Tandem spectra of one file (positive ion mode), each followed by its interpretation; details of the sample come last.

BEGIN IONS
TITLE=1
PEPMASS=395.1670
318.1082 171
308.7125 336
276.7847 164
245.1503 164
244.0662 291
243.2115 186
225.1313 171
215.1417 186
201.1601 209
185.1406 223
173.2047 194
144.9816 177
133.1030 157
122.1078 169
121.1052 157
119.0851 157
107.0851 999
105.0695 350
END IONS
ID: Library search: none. Formula: undetermined. Elutes at 7.4 min. CE 15.

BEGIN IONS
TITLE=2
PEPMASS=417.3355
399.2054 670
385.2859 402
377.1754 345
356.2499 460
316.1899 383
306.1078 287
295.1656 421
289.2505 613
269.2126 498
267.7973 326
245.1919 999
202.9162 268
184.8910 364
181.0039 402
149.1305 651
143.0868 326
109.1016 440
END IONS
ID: Ion formula probably C27H45O3+. Much of the strong signal is not assigned to this ion. Elutes at 7.8 min. CE 15.

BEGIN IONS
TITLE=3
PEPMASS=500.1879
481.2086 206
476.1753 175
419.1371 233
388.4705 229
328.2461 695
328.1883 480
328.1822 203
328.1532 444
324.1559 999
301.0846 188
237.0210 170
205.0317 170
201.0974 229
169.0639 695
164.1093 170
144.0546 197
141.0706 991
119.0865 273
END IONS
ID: Ion formula probably C24H31NNaO9+. This ion alone may not settle the call. (p = 0.70). Elutes at 6.6 min. CE 15.
Annotated peaks: m/z 119.0865 C9H11+ | m/z 141.0706 C11H9+ | m/z 205.0317 C5H10NaO7+ | m/z 237.0210 C5H10NaO9+ | m/z 324.1559 C18H23NNaO3+ | m/z 419.1371 C21H23O9+ loss of C3H8NNa

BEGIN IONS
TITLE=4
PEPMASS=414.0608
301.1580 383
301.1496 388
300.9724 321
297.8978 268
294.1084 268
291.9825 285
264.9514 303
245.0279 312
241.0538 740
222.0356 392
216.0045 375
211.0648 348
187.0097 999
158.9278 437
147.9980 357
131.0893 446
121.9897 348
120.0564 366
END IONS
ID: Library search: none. Formula: undetermined. Elutes at 3.8 min. CE 15.

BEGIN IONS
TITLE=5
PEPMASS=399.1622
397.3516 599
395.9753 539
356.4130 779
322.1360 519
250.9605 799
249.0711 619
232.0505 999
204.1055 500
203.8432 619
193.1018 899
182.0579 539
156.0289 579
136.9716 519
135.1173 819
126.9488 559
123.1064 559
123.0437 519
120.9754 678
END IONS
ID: Ion formula probably C19H27O9+. This ion alone may not settle the call. Much of the strong signal is not assigned to this ion. Elutes at 4.1 min. CE 15.

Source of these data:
Acquired on: Waters SYNAPT G2-S
